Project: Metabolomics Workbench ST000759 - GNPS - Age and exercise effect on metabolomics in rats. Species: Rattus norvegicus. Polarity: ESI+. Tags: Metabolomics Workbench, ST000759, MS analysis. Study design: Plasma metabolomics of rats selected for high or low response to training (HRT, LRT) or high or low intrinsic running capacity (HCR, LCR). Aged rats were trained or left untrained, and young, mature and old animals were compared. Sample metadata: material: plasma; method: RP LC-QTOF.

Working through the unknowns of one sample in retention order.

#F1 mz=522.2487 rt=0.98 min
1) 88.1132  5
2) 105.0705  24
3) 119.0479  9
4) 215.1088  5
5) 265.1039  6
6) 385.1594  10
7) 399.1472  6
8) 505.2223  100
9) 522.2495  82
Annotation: Losses from the precursor: NH3 to 505.2223. By mass alone: 105.0705 C8H9+, 88.1132 C5H14N+.

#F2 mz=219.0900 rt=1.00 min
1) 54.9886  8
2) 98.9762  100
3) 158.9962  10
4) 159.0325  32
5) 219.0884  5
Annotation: Likely metal adduct ion. Estimated probability 0.71.

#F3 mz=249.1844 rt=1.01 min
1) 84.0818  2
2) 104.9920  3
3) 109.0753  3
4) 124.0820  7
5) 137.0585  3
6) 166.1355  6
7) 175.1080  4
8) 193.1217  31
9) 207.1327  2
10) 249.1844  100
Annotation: Tentative composition C16H25O2+. Estimated probability 0.56.
Candidates for C16H24O2 [M+H]+, with the chance of each: 3',5'-Bis(tert-butyl)-4'-hydroxyacetophenone, CC(=O)c1cc(C(C)(C)C)c(O)c(C(C)(C)C)c1 0.10; 2,5-bis(3-methylbutyl)cyclohexa-2,5-diene-1,4-dione, CC(C)CCC1=CC(=O)C(CCC(C)C)=CC1=O 0.03; none of these 0.87
Peak assignments: 249.1844 C16H25O2+ precursor; 193.1217 C12H17O2+

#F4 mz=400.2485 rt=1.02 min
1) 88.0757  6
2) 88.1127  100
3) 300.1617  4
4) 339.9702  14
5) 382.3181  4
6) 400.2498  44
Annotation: C22H35NNaO4+; most likely C22H35NO4 as [M+Na]+. No structure assigned. Another ion of the same compound would help confirm this. Estimated probability 0.78.
Peak assignments: 400.2498 C22H35NNaO4+ precursor; 88.1127 C5H14N+; 88.0757 C4H10NO+

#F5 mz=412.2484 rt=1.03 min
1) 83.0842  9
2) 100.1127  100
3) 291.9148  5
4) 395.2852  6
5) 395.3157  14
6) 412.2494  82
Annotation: By mass alone: 100.1127 C6H14N+. Formula candidates: C25H34NO4+ 0.31.

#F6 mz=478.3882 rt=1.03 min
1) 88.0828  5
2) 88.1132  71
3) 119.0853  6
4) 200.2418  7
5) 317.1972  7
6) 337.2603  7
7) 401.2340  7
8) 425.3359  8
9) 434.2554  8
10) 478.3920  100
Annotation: Tentative composition C29H52NO4+. This scan alone may not settle the call. Estimated probability 0.74.
Peak assignments: 478.3920 C29H52NO4+ precursor; 119.0853 C9H11+; 88.1132 C5H14N+

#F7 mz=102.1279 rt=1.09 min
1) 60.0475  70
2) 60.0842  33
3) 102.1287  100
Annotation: Tentative composition C6H16N+.

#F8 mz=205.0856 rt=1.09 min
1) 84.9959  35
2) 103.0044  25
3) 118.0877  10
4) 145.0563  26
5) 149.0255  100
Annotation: Tentative composition C12H13O3+. This scan alone may not settle the call. Some main peaks are unassigned, so the spectrum may be mixed.

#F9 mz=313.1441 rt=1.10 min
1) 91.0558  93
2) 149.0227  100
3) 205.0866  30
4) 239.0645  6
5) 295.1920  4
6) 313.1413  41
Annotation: Likely Benzyl butyl phthalate, CCCCOC(=O)c1ccccc1C(=O)OCc1ccccc1 or a close isomer (C19H20O4, [M+H]+). This scan alone may not settle the call. Estimated probability 0.84.
Candidates for C19H20O4 [M+H]+, with the chance of each: Benzyl butyl phthalate, CCCCOC(=O)c1ccccc1C(=O)OCc1ccccc1 0.84; none of these 0.16
Peak assignments: 313.1413 C19H21O4+ precursor; 205.0866 C12H13O3+; 149.0227 C8H5O3+

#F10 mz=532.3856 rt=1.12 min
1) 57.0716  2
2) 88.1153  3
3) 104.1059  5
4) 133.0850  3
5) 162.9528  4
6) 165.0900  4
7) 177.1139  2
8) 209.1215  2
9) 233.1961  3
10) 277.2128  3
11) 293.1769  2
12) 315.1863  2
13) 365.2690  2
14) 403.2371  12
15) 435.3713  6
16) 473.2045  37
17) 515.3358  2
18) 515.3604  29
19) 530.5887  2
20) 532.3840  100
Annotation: Tentative composition C28H54NO8+. This scan alone may not settle the call.

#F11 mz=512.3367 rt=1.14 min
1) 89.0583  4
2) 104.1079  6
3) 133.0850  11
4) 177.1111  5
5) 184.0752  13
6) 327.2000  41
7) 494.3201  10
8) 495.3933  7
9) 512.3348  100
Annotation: Tentative composition C24H51NO8P+.

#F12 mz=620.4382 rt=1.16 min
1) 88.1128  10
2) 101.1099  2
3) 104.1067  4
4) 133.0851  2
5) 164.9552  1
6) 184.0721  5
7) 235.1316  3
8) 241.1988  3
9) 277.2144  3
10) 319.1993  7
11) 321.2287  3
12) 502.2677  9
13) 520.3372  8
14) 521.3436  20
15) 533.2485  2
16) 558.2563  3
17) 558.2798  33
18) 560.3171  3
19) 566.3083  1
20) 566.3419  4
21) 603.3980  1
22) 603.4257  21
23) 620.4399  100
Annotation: Ion formula C32H62NO10+; adduct and structure open. This scan alone may not settle the call.

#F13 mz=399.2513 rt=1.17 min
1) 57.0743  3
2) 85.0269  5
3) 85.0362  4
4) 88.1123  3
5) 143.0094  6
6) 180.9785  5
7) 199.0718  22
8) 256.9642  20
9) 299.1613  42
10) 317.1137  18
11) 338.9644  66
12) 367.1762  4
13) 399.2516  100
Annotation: Tentative composition C18H40O7P+.

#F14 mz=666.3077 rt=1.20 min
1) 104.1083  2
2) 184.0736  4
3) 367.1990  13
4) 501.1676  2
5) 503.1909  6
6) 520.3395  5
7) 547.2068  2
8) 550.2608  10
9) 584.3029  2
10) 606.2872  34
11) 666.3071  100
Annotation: Losses from the precursor: C2H4O2 to 606.2872. By mass alone: 104.1083 C5H14NO+.

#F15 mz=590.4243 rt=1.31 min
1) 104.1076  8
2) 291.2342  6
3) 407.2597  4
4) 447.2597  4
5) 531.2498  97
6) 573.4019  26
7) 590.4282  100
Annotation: Ion formula C31H60NO9+; adduct and structure open.

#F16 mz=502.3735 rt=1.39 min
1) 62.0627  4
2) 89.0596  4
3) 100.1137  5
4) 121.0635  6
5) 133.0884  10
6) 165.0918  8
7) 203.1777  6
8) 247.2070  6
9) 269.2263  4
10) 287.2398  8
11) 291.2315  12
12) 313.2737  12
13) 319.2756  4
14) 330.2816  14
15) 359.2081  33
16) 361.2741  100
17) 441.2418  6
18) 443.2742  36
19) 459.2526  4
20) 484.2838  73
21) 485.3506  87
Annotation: Tentative composition C27H52NO7+. This scan alone may not settle the call.

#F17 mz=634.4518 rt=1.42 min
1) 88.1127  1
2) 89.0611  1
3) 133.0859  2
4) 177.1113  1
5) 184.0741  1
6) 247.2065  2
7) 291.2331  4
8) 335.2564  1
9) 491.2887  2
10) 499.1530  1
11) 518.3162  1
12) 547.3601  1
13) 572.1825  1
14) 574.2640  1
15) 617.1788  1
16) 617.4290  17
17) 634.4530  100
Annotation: Tentatively Nonoxynol-9, CCCCCCCCCc1ccc(OCCOCCOCCOCCOCCOCCOCCOCCOCCO)cc1 (C33H60O10, [M+NH4]+). Estimated probability 0.64.
Candidates for C33H60O10 [M+NH4]+, with the chance of each: Nonoxynol-9, CCCCCCCCCc1ccc(OCCOCCOCCOCCOCCOCCOCCOCCOCCO)cc1 0.64; CCC(C)CCC(CC)c1ccc(OCCOCCOCCOCCOCCOCCOCCOCCOCCO)cc1 0.07; CCC(C)CC(C)(CC)c1ccc(OCCOCCOCCOCCOCCOCCOCCOCCOCCO)cc1 0.06; CCCCCCC(C)(C)c1ccc(OCCOCCOCCOCCOCCOCCOCCOCCOCCO)cc1 0.04; none of these 0.19
Peak assignments: 634.4530 C33H64NO10+ precursor; 617.4290 C33H61O10+; 491.2887 C24H43O10+; 335.2564 C21H35O3+; 291.2331 C19H31O2+; 247.2065 C17H27O+; 177.1113 C8H17O4+; 133.0859 C6H13O3+

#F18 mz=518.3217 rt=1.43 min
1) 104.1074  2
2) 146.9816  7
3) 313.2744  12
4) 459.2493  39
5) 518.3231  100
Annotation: A weak lead: LPC 16:0, C24H50NO7P, [M+Na]+. Estimated probability 0.64.
Peak assignments: 518.3231 C24H50NNaO7P+ precursor; 459.2493 C21H41NaO7P+; 313.2744 C19H37O3+; 146.9816 C2H5NaO4P+; 104.1074 C5H14NO+

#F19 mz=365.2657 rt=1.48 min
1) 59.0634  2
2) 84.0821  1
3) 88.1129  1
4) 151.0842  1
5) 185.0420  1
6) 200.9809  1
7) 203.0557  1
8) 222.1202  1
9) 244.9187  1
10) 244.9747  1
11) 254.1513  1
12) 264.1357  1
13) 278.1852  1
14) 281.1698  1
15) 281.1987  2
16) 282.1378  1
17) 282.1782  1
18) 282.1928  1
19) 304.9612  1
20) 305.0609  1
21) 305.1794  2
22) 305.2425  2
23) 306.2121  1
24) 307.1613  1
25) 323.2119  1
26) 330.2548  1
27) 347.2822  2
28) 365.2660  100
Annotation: By mass alone: 88.1129 C5H14N+, 84.0821 C5H10N+. Often a marker: 84.0821 (lysine or pipecolate immonium); isomers are possible.
